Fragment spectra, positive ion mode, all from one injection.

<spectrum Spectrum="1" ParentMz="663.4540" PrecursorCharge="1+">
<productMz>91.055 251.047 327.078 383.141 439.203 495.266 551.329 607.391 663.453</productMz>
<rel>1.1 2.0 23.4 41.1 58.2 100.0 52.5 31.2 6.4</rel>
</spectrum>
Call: Composition C42H64O4P+; not identified further. Retention 10.3 min.

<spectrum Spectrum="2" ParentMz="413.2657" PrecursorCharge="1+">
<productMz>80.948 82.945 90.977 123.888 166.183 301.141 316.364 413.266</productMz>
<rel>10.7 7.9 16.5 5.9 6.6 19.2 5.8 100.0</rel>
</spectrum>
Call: Composition C24H38NaO4+; not identified further. A better scan would help confirm this. Retention 10.5 min.

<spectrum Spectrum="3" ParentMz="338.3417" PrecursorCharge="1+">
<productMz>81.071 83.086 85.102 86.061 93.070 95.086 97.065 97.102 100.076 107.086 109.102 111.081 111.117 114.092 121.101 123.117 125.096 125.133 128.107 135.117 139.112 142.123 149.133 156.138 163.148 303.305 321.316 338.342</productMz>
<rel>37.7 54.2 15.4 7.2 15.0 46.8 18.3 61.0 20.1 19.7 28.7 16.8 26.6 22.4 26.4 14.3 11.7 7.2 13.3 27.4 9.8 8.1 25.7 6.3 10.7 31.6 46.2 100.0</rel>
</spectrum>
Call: C22H44NO+; most likely C22H43NO as [M+H]+. No structure assigned. Retention 10.5 min.
Fragment ions: 81.071 C6H9+; 83.086 C6H11+; 85.102 C6H13+; 86.061 C4H8NO+; 93.070 C7H9+; 95.086 C7H11+; 97.065 C6H9O+; 97.102 C7H13+; 100.076 C5H10NO+; 107.086 C8H11+; 109.102 C8H13+; 111.081 C7H11O+; 111.117 C8H15+; 114.092 C6H12NO+; 121.101 C9H13+; 123.117 C9H15+; 125.096 C8H13O+; 125.133 C9H17+; 128.107 C7H14NO+; 135.117 C10H15+; 139.112 C9H15O+; 142.123 C8H16NO+; 149.133 C11H17+; 156.138 C9H18NO+; 163.148 C12H19+; 321.316 C22H41O+ loss of NH3; 338.342 C22H44NO+ (precursor)

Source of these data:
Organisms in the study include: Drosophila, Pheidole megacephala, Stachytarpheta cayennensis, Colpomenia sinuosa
Instrument: Q Exactive
Latitude and longitude as deposited: 21.63 N, 158.04 W
Extract: methanol-water (4:1)
Material: insect
Method: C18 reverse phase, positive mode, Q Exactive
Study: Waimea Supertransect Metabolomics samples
